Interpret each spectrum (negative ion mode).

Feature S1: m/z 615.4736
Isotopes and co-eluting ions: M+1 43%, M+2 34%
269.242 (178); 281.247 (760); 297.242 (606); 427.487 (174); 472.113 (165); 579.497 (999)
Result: Ion formula probably C36H68ClO5-. Another ion of the same compound would help confirm this. Estimated probability 0.82. Elutes at 322 s. CE 35.
Peak assignments: 281.247 = C18H33O2- | 297.242 = C18H33O3- | 579.497 = C36H67O5- (loss of HCl)

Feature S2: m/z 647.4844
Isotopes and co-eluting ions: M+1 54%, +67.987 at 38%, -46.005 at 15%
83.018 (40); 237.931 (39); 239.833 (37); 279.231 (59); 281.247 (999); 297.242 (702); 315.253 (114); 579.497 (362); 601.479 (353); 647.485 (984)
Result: Ion formula probably C37H68NaO7-. Another ion of the same compound would help confirm this. Estimated probability 0.84. Elutes at 325 s. CE 35.
Peak assignments: 315.253 = C18H35O4- | 601.479 = C36H66NaO5- (loss of CH2O2) | 647.485 = C37H68NaO7- precursor

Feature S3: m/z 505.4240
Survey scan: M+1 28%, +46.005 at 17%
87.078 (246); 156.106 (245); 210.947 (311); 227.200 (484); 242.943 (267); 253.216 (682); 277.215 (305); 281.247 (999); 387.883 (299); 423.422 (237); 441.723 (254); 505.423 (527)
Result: Ion formula probably C32H57O4-. A better scan would help confirm this. Estimated probability 0.70. Elutes at 324 s. CE 35.
Chance of each structure for C32H58O4 [M-H]-: 8-tetradecanoyloxyoctadeca-9,12-dienoic acid, CCCCCC=CCC=CC(CCCCCCC(=O)O)OC(=O)CCCCCCCCCCCCC 0.19 | 8-[(Z)-octadec-9-enoyl]oxytetradec-9-enoic acid, CCCCC=CC(CCCCCCC(=O)O)OC(=O)CCCCCCCC=CCCCCCCCC 0.04 | something else 0.77
Peak assignments: 227.200 = C14H27O2- | 253.216 = C16H29O2- | 277.215 = C18H29O2- | 281.247 = C18H33O2- | 423.422 = C28H55O2- (loss of C4H2O2) | 505.423 = C32H57O4- precursor

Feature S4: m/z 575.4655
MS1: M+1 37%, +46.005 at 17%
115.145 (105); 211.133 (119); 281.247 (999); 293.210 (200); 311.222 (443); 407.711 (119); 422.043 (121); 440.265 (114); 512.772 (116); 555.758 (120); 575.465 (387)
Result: Ion formula probably C36H63O5-. Estimated probability 0.84. Elutes at 330 s. CE 35.
Peak assignments: 211.133 = C12H19O3- | 281.247 = C18H33O2- | 293.210 = C18H29O3- | 311.222 = C18H31O4- | 575.465 = C36H63O5- precursor

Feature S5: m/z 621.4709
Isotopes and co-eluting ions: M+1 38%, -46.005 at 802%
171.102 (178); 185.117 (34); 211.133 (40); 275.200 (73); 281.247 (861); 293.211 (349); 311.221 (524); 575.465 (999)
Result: Ion formula probably C37H65O7-. Estimated probability 0.85. Elutes at 320 s. CE 35.
Peak assignments: 171.102 = C9H15O3- | 275.200 = C18H27O2- | 281.247 = C18H33O2- | 293.211 = C18H29O3- | 311.221 = C18H31O4- | 575.465 = C36H63O5- (loss of CH2O2)

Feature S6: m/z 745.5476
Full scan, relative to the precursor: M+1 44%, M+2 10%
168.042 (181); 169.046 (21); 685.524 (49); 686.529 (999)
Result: [M+HCOO]- of SM 34:2;O2, C39H77N2O6P. A better scan would help confirm this. Estimated probability 0.90. Elutes at 324 s. CE 35.
Peak assignments: 168.042 = C4H11NO4P- | 685.524 = C38H74N2O6P- (loss of C2H4O2)

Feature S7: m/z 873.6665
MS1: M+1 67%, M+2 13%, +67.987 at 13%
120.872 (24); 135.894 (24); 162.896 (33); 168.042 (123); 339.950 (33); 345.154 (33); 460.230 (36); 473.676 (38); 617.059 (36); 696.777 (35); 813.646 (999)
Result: Probably SM 42:2;O3, C47H93N2O7P, as [M+HCOO]-. A better scan would help confirm this. Estimated probability 0.77. Elutes at 325 s. CE 35.
Peak assignments: 168.042 = C4H11NO4P- | 813.646 = C46H90N2O7P- (loss of C2H4O2)

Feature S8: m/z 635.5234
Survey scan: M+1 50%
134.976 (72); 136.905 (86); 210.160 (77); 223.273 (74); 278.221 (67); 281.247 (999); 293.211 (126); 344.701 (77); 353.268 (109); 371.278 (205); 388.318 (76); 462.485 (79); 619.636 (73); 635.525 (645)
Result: Ion formula probably C39H71O6-. Estimated probability 0.89. Elutes at 321 s. CE 35.
Chance of each structure: Polyoxyethylene dioleate, CCCCCCCCC=CCCCCCCCC(=O)OCCOC(=O)CCCCCCCC=CCCCCCCCC as [M+HCOO]- 0.29 | CCCCCCCCC=CCCCCCCCC(=O)OC(O)(OC(=O)CCCCCCCC=CCCCCCCCC)C(C)O as [M-H]- 0.06 | something else 0.65
Peak assignments: 281.247 = C18H33O2- | 293.211 = C18H29O3- | 353.268 = C21H37O4- | 371.278 = C21H39O5- | 635.525 = C39H71O6- precursor

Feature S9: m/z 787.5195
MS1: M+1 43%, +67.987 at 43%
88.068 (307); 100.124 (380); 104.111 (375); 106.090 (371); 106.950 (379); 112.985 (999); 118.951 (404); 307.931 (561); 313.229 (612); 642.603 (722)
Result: Ion formula probably C39H77N2NaO10P-. Another ion of the same compound would help confirm this. Some main peaks are unassigned, so the spectrum may be mixed. Elutes at 323 s. CE 35.

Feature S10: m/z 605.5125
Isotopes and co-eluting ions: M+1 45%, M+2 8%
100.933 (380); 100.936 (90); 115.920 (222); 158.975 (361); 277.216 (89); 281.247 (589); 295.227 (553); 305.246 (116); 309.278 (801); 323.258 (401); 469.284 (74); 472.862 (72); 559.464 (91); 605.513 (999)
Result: Candidate ion formulas, none certain: C33H69N2O7- 0.16. Elutes at 323 s. CE 35.

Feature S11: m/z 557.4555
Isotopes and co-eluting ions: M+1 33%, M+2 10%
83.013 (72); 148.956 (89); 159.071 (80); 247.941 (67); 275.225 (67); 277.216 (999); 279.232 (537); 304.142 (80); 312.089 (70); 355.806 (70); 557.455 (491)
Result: Ion formula probably C36H61O4-. Estimated probability 0.87. Elutes at 325 s. CE 35.
Peak assignments: 83.013 = C4H3O2- | 277.216 = C18H29O2- | 279.232 = C18H31O2- | 557.455 = C36H61O4- precursor

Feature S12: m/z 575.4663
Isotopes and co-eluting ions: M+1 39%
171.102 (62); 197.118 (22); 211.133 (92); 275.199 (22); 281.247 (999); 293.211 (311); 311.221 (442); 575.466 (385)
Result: Ion formula probably C36H63O5-. Estimated probability 0.84. Elutes at 323 s. CE 35.
Peak assignments: 171.102 = C9H15O3- | 211.133 = C12H19O3- | 281.247 = C18H33O2- | 293.211 = C18H29O3- | 311.221 = C18H31O4- | 575.466 = C36H63O5- precursor

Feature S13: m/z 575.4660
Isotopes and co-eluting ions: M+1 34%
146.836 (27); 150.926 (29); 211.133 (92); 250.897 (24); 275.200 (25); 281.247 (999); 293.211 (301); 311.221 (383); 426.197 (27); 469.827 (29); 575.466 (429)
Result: Ion formula probably C36H63O5-. Estimated probability 0.84. Elutes at 326 s. CE 35.
Peak assignments: 211.133 = C12H19O3- | 281.247 = C18H33O2- | 293.211 = C18H29O3- | 311.221 = C18H31O4- | 575.466 = C36H63O5- precursor

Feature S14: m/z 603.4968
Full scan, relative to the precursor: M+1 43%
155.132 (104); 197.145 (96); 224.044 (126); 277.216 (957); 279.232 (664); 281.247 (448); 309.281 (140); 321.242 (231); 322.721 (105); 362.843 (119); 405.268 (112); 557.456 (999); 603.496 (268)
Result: Losses from the precursor: C2H6O to 557.456. Candidate ion formulas, none certain: C33H67N2O7- 0.09. Elutes at 326 s. CE 35.

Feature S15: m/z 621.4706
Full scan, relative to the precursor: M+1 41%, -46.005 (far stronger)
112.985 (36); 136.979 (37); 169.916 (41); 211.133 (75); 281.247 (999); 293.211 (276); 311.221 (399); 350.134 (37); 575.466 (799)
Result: Ion formula probably C37H65O7-. Estimated probability 0.85. Elutes at 326 s. CE 35.
Peak assignments: 211.133 = C12H19O3- | 281.247 = C18H33O2- | 293.211 = C18H29O3- | 311.221 = C18H31O4- | 575.466 = C36H63O5- (loss of CH2O2)

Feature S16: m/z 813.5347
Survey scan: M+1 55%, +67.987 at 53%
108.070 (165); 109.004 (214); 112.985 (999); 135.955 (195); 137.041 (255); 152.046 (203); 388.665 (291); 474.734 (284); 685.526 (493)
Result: Ion formula probably C41H79N2NaO10P-. Another ion of the same compound would help confirm this. Estimated probability 0.69. Elutes at 329 s. CE 35.
Peak assignments: 109.004 = C4HN2O2- | 112.985 = C2H2NaO4-

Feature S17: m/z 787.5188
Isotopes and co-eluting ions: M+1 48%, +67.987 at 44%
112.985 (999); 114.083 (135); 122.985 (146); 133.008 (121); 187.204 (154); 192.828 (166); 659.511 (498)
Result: Ion formula probably C39H77N2NaO10P-. Another ion of the same compound would help confirm this. Estimated probability 0.56. Elutes at 320 s. CE 35.
Peak assignments: 112.985 = C2H2NaO4- | 122.985 = C2H4O4P-

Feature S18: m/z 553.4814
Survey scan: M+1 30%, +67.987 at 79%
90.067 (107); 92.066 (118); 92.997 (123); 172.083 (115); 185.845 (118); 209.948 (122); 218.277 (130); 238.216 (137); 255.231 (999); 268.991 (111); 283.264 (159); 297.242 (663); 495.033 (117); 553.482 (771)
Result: Ion formula probably C34H65O5-. Estimated probability 0.61. Elutes at 324 s. CE 35.
Peak assignments: 255.231 = C16H31O2- | 283.264 = C18H35O2- | 297.242 = C18H33O3- | 553.482 = C34H65O5- precursor

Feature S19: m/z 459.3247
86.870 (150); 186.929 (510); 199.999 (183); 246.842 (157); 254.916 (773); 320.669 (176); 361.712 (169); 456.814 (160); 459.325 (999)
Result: The ion is C32H43O2-. Another ion of the same compound would help confirm this. Some main peaks are unassigned, so the spectrum may be mixed. The spectrum may be mixed. Elutes at 321 s. CE 35.

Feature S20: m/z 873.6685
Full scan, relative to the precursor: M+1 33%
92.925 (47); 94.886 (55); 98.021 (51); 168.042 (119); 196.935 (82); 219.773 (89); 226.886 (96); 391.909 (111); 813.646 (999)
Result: Probably SM 42:2;O3, C47H93N2O7P, as [M+HCOO]-. A better scan would help confirm this. Estimated probability 0.77. Elutes at 328 s. CE 35.
Peak assignments: 168.042 = C4H11NO4P- | 813.646 = C46H90N2O7P- (loss of C2H4O2)

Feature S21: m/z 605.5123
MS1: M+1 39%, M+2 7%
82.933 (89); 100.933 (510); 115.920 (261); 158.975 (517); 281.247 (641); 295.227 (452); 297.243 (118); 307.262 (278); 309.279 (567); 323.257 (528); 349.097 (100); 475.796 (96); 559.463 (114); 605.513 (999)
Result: Candidate ion formulas, none certain: C38H69O5- 0.74; C33H69N2O7- 0.10. If right, neutral C38H70O5, [M-H]-. Under C38H69O5-: fragments: 323.257 C20H35O3-, 309.279 C20H37O2-, 307.262 C20H35O2-, 297.243 C18H33O3-, 295.227 C18H31O3-, 281.247 C18H33O2-. Elutes at 327 s. CE 35.

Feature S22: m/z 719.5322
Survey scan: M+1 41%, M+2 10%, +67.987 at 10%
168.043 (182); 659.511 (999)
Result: Ion formula probably C38H76N2O8P-. Estimated probability 0.74. Elutes at 323 s. CE 35.
Peak assignments: 168.043 = C4H11NO4P- | 659.511 = C36H72N2O6P- (loss of C2H4O2)

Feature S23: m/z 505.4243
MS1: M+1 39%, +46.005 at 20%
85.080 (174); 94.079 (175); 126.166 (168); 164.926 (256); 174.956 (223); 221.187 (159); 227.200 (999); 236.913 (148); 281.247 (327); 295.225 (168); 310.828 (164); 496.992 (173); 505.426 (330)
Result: Ion formula probably C32H57O4-. Estimated probability 0.71. Elutes at 328 s. CE 35.
Chance of each structure for C32H58O4 [M-H]-: 8-tetradecanoyloxyoctadeca-9,12-dienoic acid, CCCCCC=CCC=CC(CCCCCCC(=O)O)OC(=O)CCCCCCCCCCCCC 0.30 | 8-[(Z)-octadec-9-enoyl]oxytetradec-9-enoic acid, CCCCC=CC(CCCCCCC(=O)O)OC(=O)CCCCCCCC=CCCCCCCCC 0.06 | something else 0.64
Peak assignments: 227.200 = C14H27O2- | 281.247 = C18H33O2- | 295.225 = C18H31O3- | 505.426 = C32H57O4- precursor

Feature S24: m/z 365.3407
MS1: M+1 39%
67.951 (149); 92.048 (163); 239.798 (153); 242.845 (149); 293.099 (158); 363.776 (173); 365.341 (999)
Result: Ion formula probably C24H45O2-. Another ion of the same compound would help confirm this. Elutes at 325 s. CE 35.

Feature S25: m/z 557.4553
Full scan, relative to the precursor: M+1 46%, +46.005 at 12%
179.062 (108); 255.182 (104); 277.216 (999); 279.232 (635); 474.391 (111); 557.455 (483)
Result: Ion formula probably C36H61O4-. Estimated probability 0.84. Elutes at 322 s. CE 35.
Peak assignments: 277.216 = C18H29O2- | 279.232 = C18H31O2- | 557.455 = C36H61O4- precursor

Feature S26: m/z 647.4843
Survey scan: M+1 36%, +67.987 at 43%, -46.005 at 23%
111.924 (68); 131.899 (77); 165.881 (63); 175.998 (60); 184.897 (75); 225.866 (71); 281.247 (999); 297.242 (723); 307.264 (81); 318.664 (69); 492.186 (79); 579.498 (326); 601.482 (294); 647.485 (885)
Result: Losses from the precursor: CH2O2 to 601.482. Candidate ion formulas, none certain: C34H67N2O9- 0.38; C39H67O7- 0.30. Elutes at 328 s. CE 35.

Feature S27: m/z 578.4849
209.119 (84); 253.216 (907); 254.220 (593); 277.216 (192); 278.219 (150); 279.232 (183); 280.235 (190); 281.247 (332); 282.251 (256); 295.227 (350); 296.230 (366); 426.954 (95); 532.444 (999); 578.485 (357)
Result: Ion formula probably C36H65O5-. What was isolated is the M+1 isotope of that ion. Estimated probability 0.73. Elutes at 329 s. CE 35.

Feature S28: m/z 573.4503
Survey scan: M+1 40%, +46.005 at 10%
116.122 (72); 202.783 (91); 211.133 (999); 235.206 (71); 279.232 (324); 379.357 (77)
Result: Ion formula probably C34H62NaO5-. Another ion of the same compound would help confirm this. Estimated probability 0.83. Elutes at 328 s. CE 35.
Peak assignments: 211.133 = C12H19O3-

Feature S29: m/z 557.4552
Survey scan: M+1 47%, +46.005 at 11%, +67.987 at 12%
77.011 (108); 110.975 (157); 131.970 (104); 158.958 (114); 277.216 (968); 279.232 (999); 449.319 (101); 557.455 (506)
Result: Ion formula probably C36H61O4-. Estimated probability 0.70. Elutes at 329 s. CE 35.
Peak assignments: 277.216 = C18H29O2- | 279.232 = C18H31O2- | 557.455 = C36H61O4- precursor

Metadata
Organism: Homo sapiens
MS platform: Obitrap ID-X Tribrid
Clinical group: deceased body donor
Material: tibial bone
Method: HILIC, negative ESI, metabolomics
Time: 872 days post-mortem
Decomposition stage: Skeletonised
Title: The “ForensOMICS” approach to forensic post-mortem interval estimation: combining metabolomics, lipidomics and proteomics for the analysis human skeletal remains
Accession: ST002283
